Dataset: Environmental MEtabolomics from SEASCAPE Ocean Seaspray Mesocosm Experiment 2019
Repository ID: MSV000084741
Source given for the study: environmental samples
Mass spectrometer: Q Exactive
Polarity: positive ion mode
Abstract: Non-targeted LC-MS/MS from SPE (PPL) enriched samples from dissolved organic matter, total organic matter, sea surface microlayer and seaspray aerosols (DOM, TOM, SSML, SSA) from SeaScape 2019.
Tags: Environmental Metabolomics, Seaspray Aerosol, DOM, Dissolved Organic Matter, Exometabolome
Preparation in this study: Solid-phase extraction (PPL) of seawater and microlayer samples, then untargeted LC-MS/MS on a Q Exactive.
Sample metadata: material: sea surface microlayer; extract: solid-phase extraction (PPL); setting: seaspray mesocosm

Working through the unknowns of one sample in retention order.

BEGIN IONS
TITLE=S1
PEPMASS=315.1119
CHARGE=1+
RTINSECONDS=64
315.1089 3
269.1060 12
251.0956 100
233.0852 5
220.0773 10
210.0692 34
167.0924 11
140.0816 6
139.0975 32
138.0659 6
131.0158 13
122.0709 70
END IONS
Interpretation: Ion formula probably C12H19N4O4S+. Confidence 0.64.
Peak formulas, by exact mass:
122.0709: C6H8N3+ loss of C6H11NO4S
131.0158: C5H7O2S+ loss of C7H12N4O2
138.0659: C6H8N3O+ loss of C6H11NO3S
139.0975: C6H11N4+ loss of C6H8O4S
140.0816: C6H10N3O+ loss of C6H9NO3S
167.0924: C7H11N4O+ loss of C5H8O3S
210.0692: C9H12N3OS+ loss of C3H7NO3
220.0773: C10H12N4S+•
233.0852: C11H13N4S+ loss of CH6O4
251.0956: C11H15N4OS+ loss of CH2O2 + H2O
269.1060: C11H17N4O2S+ loss of CH2O2
315.1089: precursor
Ranked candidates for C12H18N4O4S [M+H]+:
CC(=C(CCO)S(=O)O)N(C=O)Cc1cnc(C)nc1N 12%
other 88%

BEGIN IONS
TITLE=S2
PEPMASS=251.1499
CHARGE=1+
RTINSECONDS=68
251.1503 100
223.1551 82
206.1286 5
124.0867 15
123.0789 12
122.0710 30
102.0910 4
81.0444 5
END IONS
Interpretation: Likely formula C12H18N4O2 ([M+H]+, ion C12H19N4O2+). Class: Diazines. Confidence 0.78.
Peak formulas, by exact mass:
81.0444: C4H5N2+ loss of C8H14N2O2
102.0910: C5H12NO+ loss of C7H7N3O
122.0710: C6H8N3+ loss of C6H11NO2
123.0789: C6H9N3+•
124.0867: C6H10N3+ loss of C6H9NO2
206.1286: C11H16N3O+ loss of CH3NO
223.1551: C11H19N4O+ loss of CO
251.1503: precursor
Ranked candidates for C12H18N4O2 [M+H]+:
CC(=CCCO)N(C=O)Cc1cnc(C)nc1N 30%
CCC(=O)C(C)N(C=O)Cc1cnc(C)nc1N (in silico) 6%
other 64%

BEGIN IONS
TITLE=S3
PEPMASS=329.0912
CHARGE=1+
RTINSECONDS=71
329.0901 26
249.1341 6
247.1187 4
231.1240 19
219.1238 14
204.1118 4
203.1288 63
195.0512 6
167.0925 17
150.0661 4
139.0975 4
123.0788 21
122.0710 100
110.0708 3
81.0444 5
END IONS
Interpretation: Ion formula probably C12H17N4O5S+. Confidence 0.61.
Peak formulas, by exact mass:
81.0444: C4H5N2+
122.0710: C6H8N3+
123.0788: C6H9N3+•
139.0975: C6H11N4+ loss of C6H6O5S
150.0661: C7H8N3O+ loss of C5H9NO4S
167.0925: C7H11N4O+ loss of C5H6O4S
195.0512: C7H7N4O3+ loss of C5H10O2S
203.1288: C11H15N4+ loss of CH2O5S
204.1118: C11H14N3O+ loss of CH3NO4S
219.1238: C11H15N4O+ loss of CH2O4S
231.1240: C12H15N4O+ loss of H2O4S
249.1341: C12H17N4O2+ loss of SO3
329.0901: precursor

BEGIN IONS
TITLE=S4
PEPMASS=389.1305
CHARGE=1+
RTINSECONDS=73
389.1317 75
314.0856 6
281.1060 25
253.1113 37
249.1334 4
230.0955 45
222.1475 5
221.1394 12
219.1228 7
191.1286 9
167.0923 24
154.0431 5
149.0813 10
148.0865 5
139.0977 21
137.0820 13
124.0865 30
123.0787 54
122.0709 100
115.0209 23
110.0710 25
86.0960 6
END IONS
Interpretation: Ion formula probably C17H22N2NaO7+. This ion alone may not settle the call.

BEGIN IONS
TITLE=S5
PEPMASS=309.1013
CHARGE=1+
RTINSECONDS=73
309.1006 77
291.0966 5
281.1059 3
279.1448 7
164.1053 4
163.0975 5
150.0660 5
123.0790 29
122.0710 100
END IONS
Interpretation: [M+H]+ of C13H16N4O3S; best candidate, uncertain: cycotiamine, CC(=C1CCOC(=O)S1)N(C=O)Cc1cnc(C)nc1N. Confidence 0.53.
Peak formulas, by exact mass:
122.0710: C6H8N3+ loss of C7H9NO3S
123.0790: C6H9N3+•
150.0660: C7H8N3O+ loss of C6H9NO2S
163.0975: C8H11N4+ loss of C5H6O3S
309.1006: precursor
Ranked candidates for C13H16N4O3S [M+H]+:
cycotiamine, CC(=C1CCOC(=O)S1)N(C=O)Cc1cnc(C)nc1N 53%
other 47%

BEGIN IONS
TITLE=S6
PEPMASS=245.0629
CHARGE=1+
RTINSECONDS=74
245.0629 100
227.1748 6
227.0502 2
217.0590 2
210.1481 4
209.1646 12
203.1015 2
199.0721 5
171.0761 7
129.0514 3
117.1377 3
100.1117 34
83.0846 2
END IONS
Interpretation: The ion is C8H14NaO7+. This ion alone may not settle the call.

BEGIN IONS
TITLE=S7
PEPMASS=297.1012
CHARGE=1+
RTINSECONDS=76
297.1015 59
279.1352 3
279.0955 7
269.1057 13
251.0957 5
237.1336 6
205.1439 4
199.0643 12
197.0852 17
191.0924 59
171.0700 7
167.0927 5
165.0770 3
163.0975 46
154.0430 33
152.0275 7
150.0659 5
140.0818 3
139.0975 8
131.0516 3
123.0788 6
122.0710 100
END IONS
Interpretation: Ion formula probably C12H17N4O3S+. Confidence 0.59.
Peak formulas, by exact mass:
122.0710: C6H8N3+ loss of C6H9NO3S
139.0975: C6H11N4+ loss of C6H6O3S
150.0659: C7H8N3O+ loss of C5H9NO2S
152.0275: C6H6N3S+ loss of C6H11NO3
154.0430: C6H8N3S+ loss of C6H9NO3
163.0975: C8H11N4+ loss of C4H6O3S
167.0927: C7H11N4O+ loss of C5H6O2S
171.0700: C6H11N4S+ loss of C6H6O3
191.0924: C9H11N4O+ loss of C3H6O2S
197.0852: C8H13N4S+ loss of C4H4O3
199.0643: C7H11N4OS+ loss of C5H6O2
237.1336: C11H17N4O2+ loss of COS
251.0957: C11H15N4OS+ loss of CH2O2
269.1057: C11H17N4O2S+ loss of CO
297.1015: precursor

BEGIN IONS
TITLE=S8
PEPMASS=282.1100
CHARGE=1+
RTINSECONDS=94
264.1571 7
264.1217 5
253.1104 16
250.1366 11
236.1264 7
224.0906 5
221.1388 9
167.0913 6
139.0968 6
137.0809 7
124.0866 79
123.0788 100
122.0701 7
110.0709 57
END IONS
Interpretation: Ion formula probably C12H21KNO4+. This ion alone may not settle the call. Much of the strong signal is not assigned to this ion.
